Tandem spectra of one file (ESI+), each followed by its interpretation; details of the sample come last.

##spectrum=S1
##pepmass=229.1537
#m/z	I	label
70.0672	16
96.0816	5
114.0552	14	C5H8NO2+
114.0919	6	C6H12NO+
116.0700	4
124.0749	3
133.0313	3
135.0911	4
142.0855	100	C7H12NO2+ (loss of C4H9NO)
143.0884	5
149.0686	6
184.1067	6
196.0617	6
229.1537	68	precursor
//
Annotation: [M]+ of C11H21N2O3; best candidate, uncertain: Tmap, CC(C(=O)N1CCCC1C(=O)[O-])[N+](C)(C)C. This scan alone may not settle the call. (p = 0.63). Retention time: 0.3 min.
Ranked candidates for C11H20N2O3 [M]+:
Tmap, CC(C(=O)N1CCCC1C(=O)[O-])[N+](C)(C)C: 0.63
other: 0.37

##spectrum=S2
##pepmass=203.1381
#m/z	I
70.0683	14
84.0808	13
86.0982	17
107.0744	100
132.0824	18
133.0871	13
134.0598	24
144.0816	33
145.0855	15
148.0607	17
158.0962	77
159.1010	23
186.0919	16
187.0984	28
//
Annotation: The ion is C9H19N2O3+. This scan alone may not settle the call. Some main peaks are unassigned, so the spectrum may be mixed. Retention time: 0.4 min.

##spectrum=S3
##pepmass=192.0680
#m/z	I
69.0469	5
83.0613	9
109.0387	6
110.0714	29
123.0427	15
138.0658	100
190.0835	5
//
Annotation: Formula: undetermined. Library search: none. Retention time: 1.2 min.

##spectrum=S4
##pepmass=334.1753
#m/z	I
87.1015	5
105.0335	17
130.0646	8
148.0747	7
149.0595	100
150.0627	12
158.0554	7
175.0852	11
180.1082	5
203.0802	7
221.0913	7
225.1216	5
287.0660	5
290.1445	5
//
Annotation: Candidate ion formulas, none certain: C17H24N3O4+ 0.75. Top candidate: [M+H]+ of C17H23N3O4. Under C17H24N3O4+: fragments: 221.0913 C11H13N2O3+, 203.0802 C11H11N2O2+, 175.0852 C10H11N2O+, 158.0554 C5H8N3O3+, 149.0595 C9H9O2+, 148.0747 C9H10NO+, 130.0646 C9H8N+, 105.0335 C7H5O+. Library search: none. Retention time: 1.3 min.

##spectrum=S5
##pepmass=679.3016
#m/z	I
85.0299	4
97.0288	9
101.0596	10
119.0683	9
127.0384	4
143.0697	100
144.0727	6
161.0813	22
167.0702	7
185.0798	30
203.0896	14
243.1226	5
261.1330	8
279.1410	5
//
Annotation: By mass alone: 167.0702 C9H11O3+, 143.0697 C7H11O3+, 101.0596 C5H9O2+, 97.0288 C5H5O2+. Formula: undetermined. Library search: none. Retention time: 2.5 min.

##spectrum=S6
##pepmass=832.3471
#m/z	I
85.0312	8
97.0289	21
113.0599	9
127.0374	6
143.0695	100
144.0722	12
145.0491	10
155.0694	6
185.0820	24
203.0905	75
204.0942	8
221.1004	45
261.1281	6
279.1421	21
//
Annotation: By mass alone: 113.0599 C6H9O2+, 97.0289 C5H5O2+. Formula: undetermined. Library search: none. Retention time: 2.6 min.

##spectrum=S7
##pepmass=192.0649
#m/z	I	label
83.0618	8
91.0554	6
107.0483	6	C7H7O+ (loss of C3H3NO2)
109.0399	6
110.0719	19
118.0657	10	C8H8N+ (loss of C2H2O3)
123.0415	20
128.0494	75	C9H6N+ (loss of CH2O2 + H2O)
129.0485	8
132.0443	14	C8H6NO+ (piece *C1C(O)=Nc2ccccc21)
133.0470	4
138.0653	88
146.0594	100	C9H8NO+ (loss of CH2O2)
147.0650	7
//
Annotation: Likely (2-oxo-2,3-dihydro-1H-indol-3-yl)acetic acid, O=C(O)CC1C(O)=Nc2ccccc21 (C10H9NO3, [M+H]+). Likely class: Indoles and derivatives. (p = 0.74). Retention time: 2.7 min.
Ranked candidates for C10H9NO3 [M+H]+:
(2-oxo-2,3-dihydro-1H-indol-3-yl)acetic acid, O=C(O)CC1C(O)=Nc2ccccc21: 0.74
3-hydroxy-3,4-dihydro-1H-1-benzazepine-2,5-dione, O=C1CC(O)C(=O)Nc2ccccc21: 0.05
other: 0.21

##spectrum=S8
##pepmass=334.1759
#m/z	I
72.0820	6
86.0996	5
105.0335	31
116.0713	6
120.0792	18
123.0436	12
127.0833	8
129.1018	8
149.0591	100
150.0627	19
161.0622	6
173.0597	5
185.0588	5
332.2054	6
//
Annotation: By mass alone: 129.1018 C6H13N2O+, 123.0436 C7H7O2+. Formula: undetermined. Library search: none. Retention time: 2.7 min.

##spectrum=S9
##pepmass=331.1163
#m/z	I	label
96.0443	6
105.0347	15
106.0392	4
120.0825	4
123.0438	11	C7H7O2+
146.0602	4
149.0591	100	C9H9O2+
150.0635	15
161.0608	16
177.0541	5	C10H9O3+
195.0856	4
227.0930	5
269.0786	4
329.1575	5
//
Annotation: Likely formula C18H18O6 ([M+H]+, ion C18H19O6+). This scan alone may not settle the call. (p = 0.75). Retention time: 3.3 min.

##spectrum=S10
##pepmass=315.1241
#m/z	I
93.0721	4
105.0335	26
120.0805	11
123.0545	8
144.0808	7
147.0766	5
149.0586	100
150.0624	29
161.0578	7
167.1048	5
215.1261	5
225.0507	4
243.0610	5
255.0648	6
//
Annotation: By mass alone: 144.0808 C10H10N+, 120.0805 C8H10N+. Formula: undetermined. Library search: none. Retention time: 3.3 min.

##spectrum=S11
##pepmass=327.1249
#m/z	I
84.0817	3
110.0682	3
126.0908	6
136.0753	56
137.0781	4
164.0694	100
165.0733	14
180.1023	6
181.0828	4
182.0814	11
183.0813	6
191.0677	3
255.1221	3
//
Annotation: Ion formula probably C19H20ClN2O+. This scan alone may not settle the call. Some main peaks are unassigned, so the spectrum may be mixed. Retention time: 3.5 min.

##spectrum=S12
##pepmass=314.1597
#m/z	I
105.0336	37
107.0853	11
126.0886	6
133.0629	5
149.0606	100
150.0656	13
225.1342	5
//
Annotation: Ion formula probably C15H24NO6+. This scan alone may not settle the call. Retention time: 3.7 min.

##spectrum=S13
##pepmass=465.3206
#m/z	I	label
81.0711	12
107.0865	14
125.0960	23	C8H13O+
143.1055	12	C8H15O2+
145.1004	11	C11H13+
173.0950	15	C12H13O+
191.1062	27	C12H15O2+
209.1167	20	C12H17O3+
227.1420	19	C16H19O+
229.1576	13	C16H21O+
267.1730	26
285.1838	45
303.1950	53	C19H27O3+
465.3207	100	precursor
//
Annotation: [M+H]+ of C27H44O6; a weak lead is Ecdysone, CC(C(O)CCC(C)(C)O)C1CCC2(O)C3=CC(=O)C4CC(O)C(O)CC4(C)C3CCC12C or something close to it. Likely class: Steroids and steroid derivatives. (p = 0.58). Retention time: 3.7 min.
Ranked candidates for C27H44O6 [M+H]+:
CC(C)(O)CCC(O)C(C)(O)C1CCC2C3=CC(=O)C4CC(O)C(O)CC4(C)C3CCC21C: 0.14
Ecdysone, CC(C(O)CCC(C)(C)O)C1CCC2(O)C3=CC(=O)C4CC(O)C(O)CC4(C)C3CCC12C: 0.05
2-Deoxy-20-hydroxyecdysone, CC(C)(O)CCC(O)C(C)(O)C1CCC2(O)C3=CC(=O)C4CC(O)CCC4(C)C3CCC12C: 0.03
other: 0.78

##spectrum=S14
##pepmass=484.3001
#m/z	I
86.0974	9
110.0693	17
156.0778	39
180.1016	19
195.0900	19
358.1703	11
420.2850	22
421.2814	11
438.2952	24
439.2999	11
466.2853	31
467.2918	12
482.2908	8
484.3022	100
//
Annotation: Precursor loses CH2O2 to 438.2952, CH2O2 + H2O to 420.2850. Formula: undetermined. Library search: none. Retention time: 3.8 min.

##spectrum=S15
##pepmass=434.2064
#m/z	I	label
86.0963	8	C5H12N+
116.0714	5
123.0416	8
159.0913	5	C10H11N2+
180.0989	7
195.0821	5
250.1116	8
251.1180	11	C16H15N2O+
310.1298	100	C18H18N2O3+•
311.1362	81
312.1447	11	C18H20N2O3+•
370.1760	5	C20H24N3O4+ (loss of C5H4)
371.1764	6
434.2122	5
//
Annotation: Ion formula probably C25H28N3O4+. Another ion of the same compound would help confirm this. (p = 0.82). Retention time: 3.9 min.

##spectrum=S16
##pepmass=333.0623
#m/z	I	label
105.0348	20
105.0696	12	C8H9+
107.0482	10	C7H7O+
123.0434	56	C7H7O2+
124.0473	8
133.0642	100	C9H9O+
134.0682	10
137.0596	7	C8H9O2+
147.0432	9	C9H7O2+
149.0591	81	C9H9O2+
150.0634	14
165.0522	11	C7H10NaO3+
285.1252	10
333.0623	7	precursor
//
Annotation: Likely Sulfadimethoxine, COc1cc(NS(=O)(=O)c2ccc(N)cc2)nc(OC)n1 (C12H14N4O4S, [M+Na]+). Likely class: Benzene and substituted derivatives. Another ion of the same compound would help confirm this. (p = 0.72). Retention time: 3.9 min.

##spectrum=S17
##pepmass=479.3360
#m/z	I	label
95.0862	13	C7H11+
131.0856	11	C10H11+
139.1112	21	C9H15O+
157.1225	13	C9H17O2+
173.0944	12
189.0909	13	C12H13O2+
191.1057	24	C12H15O2+
209.1174	18	C12H17O3+
227.1422	20	C16H19O+
267.1725	29
285.1841	65
303.1940	46	C19H27O3+
304.1989	14
479.3366	100	precursor
//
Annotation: Ion formula probably C28H47O6+. (p = 0.53). Retention time: 4.0 min.
Ranked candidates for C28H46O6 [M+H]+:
CC(C)(O)CCCC(O)C(C)(O)C1CCC2C3=CC(=O)C4CC(O)C(O)CC4(C)C3CCC21C (in silico): 0.13
other: 0.87

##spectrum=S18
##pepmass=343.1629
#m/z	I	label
105.0346	43
107.0852	34	C8H11+
119.0825	25
123.0447	76	C7H7O2+
138.0560	30
139.0740	38
145.1003	38	C11H13+
153.0889	25	C7H14NaO2+
163.0750	100	C10H11O2+
202.2121	48
239.1763	61
247.0984	27
315.0557	28
//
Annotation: Likely formula C17H24N2O4 ([M+Na]+, ion C17H24N2NaO4+). Another ion of the same compound would help confirm this. (p = 0.75). Retention time: 4.0 min.

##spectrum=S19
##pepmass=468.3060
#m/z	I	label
109.1017	3	C8H13+
110.0713	35	C5H8N3+
112.0872	2	C5H10N3+
156.0759	38	C6H10N3O2+
168.0659	3	C8H10NO3+
180.1008	36	C10H14NO2+
181.1049	4
301.1533	7
347.1596	9
404.2954	3
422.2999	27	C23H40N3O4+ (loss of CH2O2)
423.3026	7
424.3131	4
468.3058	100	precursor
//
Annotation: Ion formula probably C24H42N3O6+. (p = 0.77). Retention time: 4.1 min.

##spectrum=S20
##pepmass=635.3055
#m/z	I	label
123.0411	5
180.0997	8
229.1517	6
323.1462	9
337.1045	6
343.1271	20	C18H19N2O5+
344.1369	9	C21H18N3O2+
509.2091	6
510.2260	100	C32H32NO5+
511.2265	22
513.2308	5
593.3348	5
633.2989	6
635.3080	26	precursor
//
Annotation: Likely formula C34H42N4O8 ([M+H]+, ion C34H43N4O8+). Likely class: Tetrapyrroles and derivatives. This scan alone may not settle the call. (p = 0.90). Retention time: 4.1 min.

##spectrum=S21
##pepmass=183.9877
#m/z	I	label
94.9968	5
108.0035	17	C6H4S+•
122.0050	30	C6H4NS+ (loss of CH2OS)
123.0813	9
130.0388	5
138.9666	8
165.9778	100	C7H4NS2+ (loss of H2O)
166.9809	34
183.9875	6	precursor
//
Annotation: [M+H]+ of C7H5NOS2; best candidate, uncertain: 2-hydroxysulfanyl-1,3-benzothiazole, OSc1nc2ccccc2s1. (p = 0.59). Retention time: 4.1 min.
Ranked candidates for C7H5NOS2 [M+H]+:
2-hydroxysulfanyl-1,3-benzothiazole, OSc1nc2ccccc2s1: 0.59
other: 0.41

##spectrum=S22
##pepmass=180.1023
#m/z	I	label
105.0584	8
106.0654	24	C7H8N+ (loss of C3H6O2)
107.0710	8
117.0676	5
120.0808	100	C8H10N+ (loss of C2H4O2)
121.0885	96	C8H11N+•
122.0924	8
123.0821	12
162.0889	13
180.1019	28	precursor
//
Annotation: Likely formula C10H13NO2 ([M+H]+, ion C10H14NO2+). Likely class: Pyridines and derivatives. (p = 0.80). Retention time: 4.2 min.

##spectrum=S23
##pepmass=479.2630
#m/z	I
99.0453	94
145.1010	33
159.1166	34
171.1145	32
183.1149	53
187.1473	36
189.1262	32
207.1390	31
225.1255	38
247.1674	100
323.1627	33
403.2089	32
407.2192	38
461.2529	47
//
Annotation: The ion is C26H39O8+. This scan alone may not settle the call. Retention time: 4.3 min.

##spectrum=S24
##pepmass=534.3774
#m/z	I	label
123.0416	9
161.1314	10	C12H17+
195.0888	11	C10H13NO3+•
281.2271	10
299.2358	26	C21H31O+
317.2481	19	C21H33O2+
427.3210	28	C28H43O3+
456.3493	34
457.3445	11
474.3581	100	C29H48NO4+ (loss of C2H4O2)
475.3617	34
476.3679	8
516.3678	18	C31H50NO5+ (loss of H2O)
534.3773	64	precursor
//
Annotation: Likely formula C31H51NO6 ([M+H]+, ion C31H52NO6+). (p = 0.71). Retention time: 4.7 min.

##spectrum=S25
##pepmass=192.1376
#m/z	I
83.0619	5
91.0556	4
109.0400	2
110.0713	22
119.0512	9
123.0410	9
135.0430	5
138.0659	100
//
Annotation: Ion formula probably C12H18NO+. Some main peaks are unassigned, so the spectrum may be mixed. Retention time: 4.8 min.

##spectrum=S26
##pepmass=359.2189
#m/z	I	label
95.0877	11
105.0331	15	C7H5O+
105.0722	8
109.1006	18	C8H13+
121.1026	10
135.1167	12	C10H15+
147.1158	18	C11H15+
149.1306	11
161.1344	12
163.0745	23	C10H11O2+
179.1037	8	C9H16NaO2+
247.1685	10	C16H23O2+
287.1257	10	C15H20NaO4+ (loss of C5H12)
359.2174	100	precursor
//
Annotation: Ion formula probably C20H32NaO4+. This scan alone may not settle the call. (p = 0.89). Retention time: 5.2 min.

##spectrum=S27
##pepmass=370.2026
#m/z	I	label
107.0865	13
119.0848	21	C9H11+
132.0111	100	C4H6NO2S+
133.1015	16	C10H13+
145.1004	12	C11H13+
159.1198	18	C9H19S+
247.1645	11
261.1833	13	C17H25O2+
264.1762	32	C16H26NS+
310.1831	47	C17H28NO2S+ (loss of C2H4O2)
311.1874	20
324.1986	26	C18H30NO2S+ (loss of CH2O2)
355.2634	21
370.2040	23	precursor
//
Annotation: Ion formula probably C19H32NO4S+. (p = 0.61). Retention time: 5.2 min.

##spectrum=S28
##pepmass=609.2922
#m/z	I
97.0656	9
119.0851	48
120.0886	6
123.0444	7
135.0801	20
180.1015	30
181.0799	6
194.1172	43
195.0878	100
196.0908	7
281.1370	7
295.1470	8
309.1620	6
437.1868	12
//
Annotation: By mass alone: 135.0801 C9H11O+, 123.0444 C7H7O2+, 119.0851 C9H11+. Formula: undetermined. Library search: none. Retention time: 5.8 min.

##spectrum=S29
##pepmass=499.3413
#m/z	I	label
133.1014	30	C10H13+
147.1158	29	C11H15+
149.1315	31	C11H17+
159.1160	36	C12H15+
161.1311	68	C12H17+
173.1317	100	C13H17+
185.1305	28
187.1471	65	C14H19+
201.1639	40	C15H21+
203.1785	26	C15H23+
233.1538	56	C15H21O2+
247.1670	28
393.3131	29	C28H41O+
453.3338	26	C30H45O3+ (loss of CH2O2)
//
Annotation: Likely formula C31H46O5 ([M+H]+, ion C31H47O5+). (p = 0.85). Retention time: 5.8 min.

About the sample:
Organism: Homo sapiens
Acquired on: maXis
Preparation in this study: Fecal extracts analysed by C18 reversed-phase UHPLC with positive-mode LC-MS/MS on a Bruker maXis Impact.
Time: post supplementation
Method: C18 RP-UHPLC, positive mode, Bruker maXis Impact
Treatment: ketone supplementation with ketogenic diet
Material: feces
Data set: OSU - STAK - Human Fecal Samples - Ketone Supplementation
Keywords: fecal, ketone, human
